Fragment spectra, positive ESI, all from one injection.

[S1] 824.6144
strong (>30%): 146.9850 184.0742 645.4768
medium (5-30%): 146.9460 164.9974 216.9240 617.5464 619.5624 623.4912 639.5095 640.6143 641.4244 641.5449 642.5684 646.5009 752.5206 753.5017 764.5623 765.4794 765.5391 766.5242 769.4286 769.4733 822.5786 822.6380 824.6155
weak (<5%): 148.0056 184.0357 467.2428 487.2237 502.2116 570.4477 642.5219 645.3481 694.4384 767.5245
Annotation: Likely formula C47H86NO8P ([M+H]+, ion C47H87NO8P+). Class: Glycerophospholipids. Estimated probability 0.82. Eluted at 9.5 min.
Peak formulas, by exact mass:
146.9850 = C4H4O4P+
184.0742 = C5H15NO4P+
570.4477 = C29H65NO7P+
641.4244 = C35H62O8P+
646.5009 = C39H69NO4P+
752.5206 = C42H75NO8P+
764.5623 = C44H79NO7P+
824.6155 = precursor

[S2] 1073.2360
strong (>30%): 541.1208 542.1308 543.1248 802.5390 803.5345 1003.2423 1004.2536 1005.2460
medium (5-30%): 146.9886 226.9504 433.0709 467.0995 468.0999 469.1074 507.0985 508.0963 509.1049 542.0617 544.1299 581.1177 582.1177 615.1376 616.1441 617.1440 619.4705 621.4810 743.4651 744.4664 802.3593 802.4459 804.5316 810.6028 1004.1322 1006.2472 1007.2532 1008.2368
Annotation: Ion formula probably C48H49O28+. Much of the strong signal is not assigned to this ion. Eluted at 10.3 min.

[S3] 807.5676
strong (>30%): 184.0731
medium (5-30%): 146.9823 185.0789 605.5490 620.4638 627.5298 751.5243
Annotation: A weak lead: PC 38:6, C46H80NO8P, [M+H]+. The selected precursor is its M+1 isotope peak. Estimated probability 0.68. Eluted at 10.8 min.

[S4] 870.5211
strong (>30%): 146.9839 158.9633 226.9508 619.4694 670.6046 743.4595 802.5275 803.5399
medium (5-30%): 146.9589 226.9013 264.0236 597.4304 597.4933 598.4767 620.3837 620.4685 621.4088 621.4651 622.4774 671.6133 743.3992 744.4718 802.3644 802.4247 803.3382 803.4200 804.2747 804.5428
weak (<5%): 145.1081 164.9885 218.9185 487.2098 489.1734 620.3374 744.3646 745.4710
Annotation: Ion formula probably C47H78NNaO10P+. This ion alone may not settle the call. Eluted at 11.6 min.

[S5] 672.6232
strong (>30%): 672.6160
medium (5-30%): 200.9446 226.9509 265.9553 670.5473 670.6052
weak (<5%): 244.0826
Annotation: Likely inorganic or metal-containing ion. This scan alone may not settle the call. Estimated probability 0.78. Eluted at 12.0 min.

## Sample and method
Source given for the study: animalia
Mass spectrometer: maXis
Preparation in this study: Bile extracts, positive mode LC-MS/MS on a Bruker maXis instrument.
Method: positive mode LC-MS/MS, maXis
Material: bile
Project: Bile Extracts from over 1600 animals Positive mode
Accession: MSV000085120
